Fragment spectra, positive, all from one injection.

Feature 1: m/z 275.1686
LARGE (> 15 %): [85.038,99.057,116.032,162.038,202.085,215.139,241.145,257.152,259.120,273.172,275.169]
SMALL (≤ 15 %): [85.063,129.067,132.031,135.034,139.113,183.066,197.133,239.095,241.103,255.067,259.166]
Fragments with one fitting formula: 139.113 C9H15O+, 85.038 C3H5N2O+. Observed at 1.9 min.

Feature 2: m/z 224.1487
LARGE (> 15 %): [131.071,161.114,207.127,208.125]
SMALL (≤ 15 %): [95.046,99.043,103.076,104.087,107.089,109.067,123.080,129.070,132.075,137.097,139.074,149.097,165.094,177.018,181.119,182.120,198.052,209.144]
Ion formula probably C9H22NO5+. Another ion of the same compound would help confirm this. Observed at 2.2 min.

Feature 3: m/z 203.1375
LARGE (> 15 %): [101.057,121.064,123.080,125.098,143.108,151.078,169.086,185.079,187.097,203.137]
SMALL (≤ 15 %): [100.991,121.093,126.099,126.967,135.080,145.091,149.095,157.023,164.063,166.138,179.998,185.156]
Ion formula probably C9H19N2O3+. This spectrum alone may not be enough to confirm it. Much of the strong signal is not assigned to this ion. Observed at 2.2 min.

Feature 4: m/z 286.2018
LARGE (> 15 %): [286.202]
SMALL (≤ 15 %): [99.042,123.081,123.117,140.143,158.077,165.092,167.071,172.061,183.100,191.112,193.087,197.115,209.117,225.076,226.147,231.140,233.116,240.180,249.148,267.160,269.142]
Mass differences fit C6H10O4 to 140.143. Fragment formulas: 209.117 C12H17O3+, 172.061 C7H10NO4+, 123.117 C9H15+. Ion formula probably C15H28NO4+. Observed at 2.4 min.

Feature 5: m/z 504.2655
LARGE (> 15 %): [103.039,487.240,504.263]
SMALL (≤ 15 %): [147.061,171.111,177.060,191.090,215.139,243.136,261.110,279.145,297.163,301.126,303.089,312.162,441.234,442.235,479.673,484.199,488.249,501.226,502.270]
Mass differences fit NH3 to 487.240. Fragments with one fitting formula: 103.039 C4H7O3+. Observed at 2.6 min.

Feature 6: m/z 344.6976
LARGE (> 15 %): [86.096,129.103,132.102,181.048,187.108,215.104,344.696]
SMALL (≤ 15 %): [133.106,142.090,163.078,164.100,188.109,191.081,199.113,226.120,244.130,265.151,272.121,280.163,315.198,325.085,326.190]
Fragments with one fitting formula: 129.103 C6H13N2O+, 86.096 C5H12N+. Commonly read as 86.096 (leucine or isoleucine immonium), though other structures fit. Observed at 2.7 min.

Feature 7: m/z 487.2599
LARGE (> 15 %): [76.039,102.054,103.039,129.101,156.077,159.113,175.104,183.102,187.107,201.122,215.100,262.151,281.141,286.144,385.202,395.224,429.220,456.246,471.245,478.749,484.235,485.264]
Fragments with one fitting formula: 103.039 C4H7O3+, 102.054 C4H8NO2+, 76.039 C2H6NO2+. Observed at 2.9 min.

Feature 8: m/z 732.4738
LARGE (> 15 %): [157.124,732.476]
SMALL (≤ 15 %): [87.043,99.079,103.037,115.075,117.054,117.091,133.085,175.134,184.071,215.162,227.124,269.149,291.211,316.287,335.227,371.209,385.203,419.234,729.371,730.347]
Fragments with one fitting formula: 117.054 C5H9O3+, 87.043 C4H7O2+. Observed at 5.1 min.

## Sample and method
Organism listed for the study: Homo sapiens
Acquired on: maXis
Study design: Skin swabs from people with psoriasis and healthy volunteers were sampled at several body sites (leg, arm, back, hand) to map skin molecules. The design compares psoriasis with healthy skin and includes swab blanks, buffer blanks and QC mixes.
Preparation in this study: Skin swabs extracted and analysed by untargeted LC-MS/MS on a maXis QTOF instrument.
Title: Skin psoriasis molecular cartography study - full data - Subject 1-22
